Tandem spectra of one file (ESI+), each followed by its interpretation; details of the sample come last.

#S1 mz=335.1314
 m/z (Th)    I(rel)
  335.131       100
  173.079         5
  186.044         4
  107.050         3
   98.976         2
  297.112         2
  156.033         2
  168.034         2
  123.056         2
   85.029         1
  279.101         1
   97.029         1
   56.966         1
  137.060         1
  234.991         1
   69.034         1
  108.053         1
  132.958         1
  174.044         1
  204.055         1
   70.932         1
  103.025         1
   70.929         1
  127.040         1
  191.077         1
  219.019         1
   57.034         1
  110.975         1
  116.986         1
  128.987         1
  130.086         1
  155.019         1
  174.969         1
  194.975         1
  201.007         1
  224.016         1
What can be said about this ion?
Neutral losses: C6H10O5 to 173.079. Small ions: 130.086 C6H12NO2+, 127.040 C6H7O3+, 123.056 C6H7N2O+, 107.050 C7H7O+, 97.029 C5H5O2+, 85.029 C4H5O2+. Energy setting: 27.5.

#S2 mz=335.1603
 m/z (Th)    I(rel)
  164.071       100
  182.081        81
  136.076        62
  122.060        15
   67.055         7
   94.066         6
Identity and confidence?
Best ion formula, uncertain: C17H23N2O5+. This spectrum alone may not be enough to confirm it. Energy setting: 27.5.
Assigned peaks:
- m/z 182.081 C9H12NO3+
- m/z 164.071 C9H10NO2+
- m/z 136.076 C8H10NO+
- m/z 122.060 C7H8NO+
- m/z 94.066 C6H8N+
- m/z 67.055 C5H7+

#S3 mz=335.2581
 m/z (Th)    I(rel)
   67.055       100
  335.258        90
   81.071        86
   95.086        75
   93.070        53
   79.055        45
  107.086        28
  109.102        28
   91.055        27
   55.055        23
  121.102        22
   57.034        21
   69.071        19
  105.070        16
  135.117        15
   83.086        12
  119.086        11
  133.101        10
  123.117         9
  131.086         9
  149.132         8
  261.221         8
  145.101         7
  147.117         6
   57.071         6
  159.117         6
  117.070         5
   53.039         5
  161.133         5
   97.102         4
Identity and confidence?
A weak lead: MG 18:3, C21H36O4, [M+H-H2O]+. Energy setting: 27.5.
Assigned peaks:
- m/z 335.258 C21H35O3+ (precursor)
- m/z 161.133 C12H17+
- m/z 159.117 C12H15+
- m/z 149.132 C11H17+
- m/z 147.117 C11H15+
- m/z 145.101 C11H13+
- m/z 135.117 C10H15+
- m/z 133.101 C10H13+
- m/z 131.086 C10H11+
- m/z 123.117 C9H15+
- m/z 121.102 C9H13+
- m/z 119.086 C9H11+
- m/z 117.070 C9H9+
- m/z 109.102 C8H13+
- m/z 107.086 C8H11+
- m/z 105.070 C8H9+
- m/z 97.102 C7H13+
- m/z 95.086 C7H11+
- m/z 93.070 C7H9+
- m/z 91.055 C7H7+
- m/z 83.086 C6H11+
- m/z 81.071 C6H9+
- m/z 79.055 C6H7+
- m/z 69.071 C5H9+
- m/z 67.055 C5H7+
- m/z 57.071 C4H9+
- m/z 57.034 C3H5O+
- m/z 55.055 C4H7+
- m/z 53.039 C4H5+

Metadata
Species named by the depositors: Arundina graminifolia
MS platform: Q Exactive
Dataset: Reference metabolome of Arundina graminifolia, several tissues, redundant spectra removed
